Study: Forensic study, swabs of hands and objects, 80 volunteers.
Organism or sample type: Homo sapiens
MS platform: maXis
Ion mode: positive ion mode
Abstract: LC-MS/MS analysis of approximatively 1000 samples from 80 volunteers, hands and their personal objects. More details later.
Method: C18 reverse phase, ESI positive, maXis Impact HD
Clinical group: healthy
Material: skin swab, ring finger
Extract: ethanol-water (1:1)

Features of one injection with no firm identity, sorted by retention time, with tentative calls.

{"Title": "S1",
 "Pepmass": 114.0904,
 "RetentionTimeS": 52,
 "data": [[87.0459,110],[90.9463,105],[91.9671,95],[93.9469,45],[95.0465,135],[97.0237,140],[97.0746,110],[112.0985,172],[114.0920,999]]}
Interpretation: Composition C6H12NO+; not identified further. A better scan would help confirm this.

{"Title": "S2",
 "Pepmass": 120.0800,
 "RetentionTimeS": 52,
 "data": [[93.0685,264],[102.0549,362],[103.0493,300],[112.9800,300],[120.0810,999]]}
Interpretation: Best ion formula, uncertain: C8H10N+.

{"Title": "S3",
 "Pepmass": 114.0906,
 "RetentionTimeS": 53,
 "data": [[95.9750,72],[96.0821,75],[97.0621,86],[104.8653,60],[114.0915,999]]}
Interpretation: Composition C6H12NO+; not identified further. A better scan would help confirm this.

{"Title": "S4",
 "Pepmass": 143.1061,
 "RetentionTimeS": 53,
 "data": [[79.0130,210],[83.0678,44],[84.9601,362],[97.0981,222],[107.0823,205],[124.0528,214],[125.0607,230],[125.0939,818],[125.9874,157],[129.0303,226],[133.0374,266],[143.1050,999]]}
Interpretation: C8H15O2+; most likely C8H14O2 as [M+H]+. No structure assigned.

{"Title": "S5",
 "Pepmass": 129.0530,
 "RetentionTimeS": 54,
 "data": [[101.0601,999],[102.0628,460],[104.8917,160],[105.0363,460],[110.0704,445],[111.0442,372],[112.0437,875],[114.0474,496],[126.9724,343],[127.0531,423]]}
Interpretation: Small ions: 111.0442 C6H7O2+.

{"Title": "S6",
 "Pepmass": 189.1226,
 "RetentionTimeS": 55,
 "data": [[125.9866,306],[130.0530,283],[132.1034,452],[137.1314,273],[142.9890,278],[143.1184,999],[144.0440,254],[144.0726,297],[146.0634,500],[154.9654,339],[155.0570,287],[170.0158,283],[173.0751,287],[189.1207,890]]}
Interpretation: C8H17N2O3+; most likely C8H16N2O3 as [M+H]+. No structure assigned.

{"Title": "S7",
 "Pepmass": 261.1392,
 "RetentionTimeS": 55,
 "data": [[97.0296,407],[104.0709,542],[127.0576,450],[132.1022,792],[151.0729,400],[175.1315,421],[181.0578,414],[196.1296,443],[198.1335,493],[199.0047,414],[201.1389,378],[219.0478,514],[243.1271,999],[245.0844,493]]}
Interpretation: Small ions: 132.1022 C6H14NO2+, 104.0709 C4H10NO2+.

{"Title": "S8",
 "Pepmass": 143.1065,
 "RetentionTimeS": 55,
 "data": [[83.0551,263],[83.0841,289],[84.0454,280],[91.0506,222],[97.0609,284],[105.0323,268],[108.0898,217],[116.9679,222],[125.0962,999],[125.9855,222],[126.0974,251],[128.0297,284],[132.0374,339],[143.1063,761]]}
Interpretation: Composition C8H15O2+; not identified further. Some main peaks are unassigned, so the spectrum may be mixed.

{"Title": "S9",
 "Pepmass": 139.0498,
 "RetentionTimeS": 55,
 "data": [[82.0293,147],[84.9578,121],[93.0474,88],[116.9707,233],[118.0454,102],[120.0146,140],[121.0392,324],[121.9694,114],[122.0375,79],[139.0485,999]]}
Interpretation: C6H7N2O2+; most likely C6H6N2O2 as [M+H]+. No structure assigned.

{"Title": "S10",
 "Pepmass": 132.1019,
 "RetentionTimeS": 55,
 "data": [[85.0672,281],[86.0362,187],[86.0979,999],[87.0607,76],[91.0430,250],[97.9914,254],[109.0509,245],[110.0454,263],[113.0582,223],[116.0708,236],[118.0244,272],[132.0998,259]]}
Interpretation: C6H14NO2+; most likely C6H13NO2 as [M+H]+. No structure assigned.

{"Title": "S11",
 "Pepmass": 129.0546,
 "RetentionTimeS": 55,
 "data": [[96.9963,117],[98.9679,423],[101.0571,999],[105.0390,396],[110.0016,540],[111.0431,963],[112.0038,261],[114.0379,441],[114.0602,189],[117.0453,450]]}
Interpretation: C6H9O3+; most likely C6H8O3 as [M+H]+. No structure assigned.

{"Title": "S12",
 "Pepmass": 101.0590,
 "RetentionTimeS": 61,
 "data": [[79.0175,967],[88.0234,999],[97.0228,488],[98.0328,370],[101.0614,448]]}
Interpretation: Best ion formula, uncertain: C5H9O2+. A better scan would help confirm this. Some main peaks are unassigned, so the spectrum may be mixed.

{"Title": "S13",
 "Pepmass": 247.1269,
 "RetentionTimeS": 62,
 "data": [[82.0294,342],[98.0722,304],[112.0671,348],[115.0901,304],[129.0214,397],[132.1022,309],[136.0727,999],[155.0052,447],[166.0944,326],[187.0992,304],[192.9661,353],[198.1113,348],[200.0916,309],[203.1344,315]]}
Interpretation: Small ions: 132.1022 C6H14NO2+.

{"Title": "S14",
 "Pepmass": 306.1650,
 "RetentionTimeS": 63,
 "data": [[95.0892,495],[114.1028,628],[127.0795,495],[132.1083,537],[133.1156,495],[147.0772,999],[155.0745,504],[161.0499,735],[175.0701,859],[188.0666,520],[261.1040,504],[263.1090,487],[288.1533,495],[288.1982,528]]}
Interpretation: Losses from the precursor: H2O to 288.1533.

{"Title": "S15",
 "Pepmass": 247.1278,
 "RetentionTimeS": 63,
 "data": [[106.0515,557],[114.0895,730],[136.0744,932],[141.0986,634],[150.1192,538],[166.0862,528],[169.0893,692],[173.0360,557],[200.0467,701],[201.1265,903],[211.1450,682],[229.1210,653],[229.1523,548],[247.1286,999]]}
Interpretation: Not annotated.

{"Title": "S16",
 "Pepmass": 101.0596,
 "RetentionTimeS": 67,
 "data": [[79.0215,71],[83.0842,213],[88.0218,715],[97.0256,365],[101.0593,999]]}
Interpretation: Best ion formula, uncertain: C5H9O2+. A better scan would help confirm this.

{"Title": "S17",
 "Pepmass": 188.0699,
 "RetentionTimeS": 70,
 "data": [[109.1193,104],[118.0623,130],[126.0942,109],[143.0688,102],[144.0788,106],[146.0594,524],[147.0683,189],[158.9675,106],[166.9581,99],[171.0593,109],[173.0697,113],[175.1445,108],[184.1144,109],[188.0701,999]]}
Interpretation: Composition C11H10NO2+; not identified further.

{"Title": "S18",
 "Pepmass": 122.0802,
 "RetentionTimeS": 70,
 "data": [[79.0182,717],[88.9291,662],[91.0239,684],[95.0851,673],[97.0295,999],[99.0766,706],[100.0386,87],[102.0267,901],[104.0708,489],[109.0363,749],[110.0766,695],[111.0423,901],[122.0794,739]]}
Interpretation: Best ion formula, uncertain: C4H12NO3+. A better scan would help confirm this. Some main peaks are unassigned, so the spectrum may be mixed.

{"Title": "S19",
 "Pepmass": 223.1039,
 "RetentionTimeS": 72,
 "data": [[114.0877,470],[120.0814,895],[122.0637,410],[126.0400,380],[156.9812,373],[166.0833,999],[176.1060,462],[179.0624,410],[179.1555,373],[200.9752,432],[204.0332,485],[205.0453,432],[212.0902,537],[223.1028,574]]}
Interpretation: Unassigned.

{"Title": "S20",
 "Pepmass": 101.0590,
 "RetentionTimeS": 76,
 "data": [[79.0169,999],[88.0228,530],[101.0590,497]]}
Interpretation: Best ion formula, uncertain: C5H9O2+. A better scan would help confirm this. Some main peaks are unassigned, so the spectrum may be mixed.

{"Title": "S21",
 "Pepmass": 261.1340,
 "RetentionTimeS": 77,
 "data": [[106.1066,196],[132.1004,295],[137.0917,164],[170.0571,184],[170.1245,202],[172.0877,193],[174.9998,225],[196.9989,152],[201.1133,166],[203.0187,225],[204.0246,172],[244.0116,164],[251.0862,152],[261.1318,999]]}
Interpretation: Losses from the precursor: C2H4O2 to 201.1133.

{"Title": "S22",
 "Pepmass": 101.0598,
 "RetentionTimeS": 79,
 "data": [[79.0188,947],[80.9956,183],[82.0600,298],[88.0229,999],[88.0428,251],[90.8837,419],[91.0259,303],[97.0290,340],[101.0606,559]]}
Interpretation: Best ion formula, uncertain: C5H9O2+. A better scan would help confirm this. Some main peaks are unassigned, so the spectrum may be mixed.

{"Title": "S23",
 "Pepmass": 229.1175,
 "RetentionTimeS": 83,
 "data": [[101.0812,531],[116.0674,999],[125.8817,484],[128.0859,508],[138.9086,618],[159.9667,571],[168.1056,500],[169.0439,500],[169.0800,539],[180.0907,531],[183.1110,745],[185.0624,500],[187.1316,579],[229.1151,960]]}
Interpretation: Losses from the precursor: CH2O2 to 183.1110. Small ions: 101.0812 C3H9N4+.

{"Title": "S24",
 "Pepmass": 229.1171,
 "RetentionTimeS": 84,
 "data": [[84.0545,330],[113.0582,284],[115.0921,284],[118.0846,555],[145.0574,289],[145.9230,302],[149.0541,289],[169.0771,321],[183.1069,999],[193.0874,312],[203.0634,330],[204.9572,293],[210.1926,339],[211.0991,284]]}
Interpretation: Small ions: 84.0545 C3H6N3+.

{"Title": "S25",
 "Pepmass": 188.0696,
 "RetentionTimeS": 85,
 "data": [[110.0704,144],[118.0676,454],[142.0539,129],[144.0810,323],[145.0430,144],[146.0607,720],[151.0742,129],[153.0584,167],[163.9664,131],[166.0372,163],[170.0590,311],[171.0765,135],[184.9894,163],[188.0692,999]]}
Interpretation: Composition C11H10NO2+; not identified further.

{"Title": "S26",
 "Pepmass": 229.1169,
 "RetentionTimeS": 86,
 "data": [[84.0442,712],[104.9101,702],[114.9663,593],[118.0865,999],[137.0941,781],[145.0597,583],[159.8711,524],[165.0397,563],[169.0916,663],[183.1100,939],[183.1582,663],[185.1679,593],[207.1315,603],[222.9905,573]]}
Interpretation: Small ions: 145.0597 C5H9N2O3+, 118.0865 C5H12NO2+, 84.0442 C4H6NO+. Commonly read as 84.0442 (glutamate or glutamine fragment), though other structures fit.

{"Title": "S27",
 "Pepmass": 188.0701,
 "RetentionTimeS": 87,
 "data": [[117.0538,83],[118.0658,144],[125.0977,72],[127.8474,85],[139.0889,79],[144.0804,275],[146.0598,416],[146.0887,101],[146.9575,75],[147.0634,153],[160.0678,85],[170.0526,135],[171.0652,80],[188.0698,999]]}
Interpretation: Composition C11H10NO2+; not identified further.

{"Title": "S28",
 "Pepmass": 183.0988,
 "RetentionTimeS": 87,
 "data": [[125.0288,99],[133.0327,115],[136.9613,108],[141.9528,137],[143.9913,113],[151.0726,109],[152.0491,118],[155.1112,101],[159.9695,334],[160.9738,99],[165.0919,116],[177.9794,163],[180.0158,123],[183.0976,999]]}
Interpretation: Losses from the precursor: CH4O to 151.0726.

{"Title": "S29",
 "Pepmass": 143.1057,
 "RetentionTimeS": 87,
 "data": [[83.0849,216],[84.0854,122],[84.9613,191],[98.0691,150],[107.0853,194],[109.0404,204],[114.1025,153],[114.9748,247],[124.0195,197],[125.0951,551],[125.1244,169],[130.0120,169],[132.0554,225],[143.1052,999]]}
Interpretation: Composition C8H15O2+; not identified further.
